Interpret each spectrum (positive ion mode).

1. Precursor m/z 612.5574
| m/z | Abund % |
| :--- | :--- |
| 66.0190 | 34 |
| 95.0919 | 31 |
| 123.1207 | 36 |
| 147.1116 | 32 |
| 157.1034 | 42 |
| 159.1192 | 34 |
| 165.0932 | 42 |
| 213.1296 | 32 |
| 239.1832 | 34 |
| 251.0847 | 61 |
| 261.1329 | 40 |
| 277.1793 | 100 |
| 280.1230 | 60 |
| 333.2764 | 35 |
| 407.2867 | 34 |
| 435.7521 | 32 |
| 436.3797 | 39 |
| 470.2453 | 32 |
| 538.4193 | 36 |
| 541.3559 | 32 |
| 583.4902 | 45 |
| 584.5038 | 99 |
Tentative composition C37H74NO5+. Much of the strong signal is not assigned to this ion. Elutes at 529 s.

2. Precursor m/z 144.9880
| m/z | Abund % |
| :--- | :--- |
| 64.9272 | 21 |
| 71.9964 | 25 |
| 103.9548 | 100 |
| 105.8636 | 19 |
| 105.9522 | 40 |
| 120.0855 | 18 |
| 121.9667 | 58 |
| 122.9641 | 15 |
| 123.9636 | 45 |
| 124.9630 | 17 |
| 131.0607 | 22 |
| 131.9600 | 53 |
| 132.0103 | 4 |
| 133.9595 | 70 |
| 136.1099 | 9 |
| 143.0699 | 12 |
Reads as inorganic or metal-containing ion. Confidence 0.80. Elutes at 773 s.

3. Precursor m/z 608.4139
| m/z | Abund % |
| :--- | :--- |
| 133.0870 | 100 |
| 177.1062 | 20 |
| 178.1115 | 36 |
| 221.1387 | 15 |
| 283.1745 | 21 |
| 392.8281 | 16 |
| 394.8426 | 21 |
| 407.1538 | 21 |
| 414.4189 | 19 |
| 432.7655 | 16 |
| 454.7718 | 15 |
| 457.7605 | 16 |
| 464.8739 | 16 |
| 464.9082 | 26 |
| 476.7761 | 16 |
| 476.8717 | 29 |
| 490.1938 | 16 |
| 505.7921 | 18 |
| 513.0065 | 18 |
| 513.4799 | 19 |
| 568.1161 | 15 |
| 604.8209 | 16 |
Tentative composition C34H58NO8+. Much of the strong signal is not assigned to this ion. Elutes at 238 s.

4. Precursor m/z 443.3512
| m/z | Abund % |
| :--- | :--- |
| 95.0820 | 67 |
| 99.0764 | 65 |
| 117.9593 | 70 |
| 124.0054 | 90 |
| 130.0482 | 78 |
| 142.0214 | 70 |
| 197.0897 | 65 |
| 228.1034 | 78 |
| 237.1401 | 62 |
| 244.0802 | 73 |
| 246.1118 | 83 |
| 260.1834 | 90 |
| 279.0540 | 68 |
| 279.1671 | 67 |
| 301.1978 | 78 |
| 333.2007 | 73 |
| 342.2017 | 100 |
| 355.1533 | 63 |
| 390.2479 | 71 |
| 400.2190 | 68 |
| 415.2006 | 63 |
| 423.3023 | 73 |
Tentative composition C29H47O3+. A better scan would help confirm this. Elutes at 447 s.

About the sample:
Organisms in the study include: Acropora, Porites
Instrument: maXis
Extract: 70% methanol
Method: maXis qTOF positive mode
Transect sample: E
Material: coral or algae tissue disc
Setting: Starbuck island
Data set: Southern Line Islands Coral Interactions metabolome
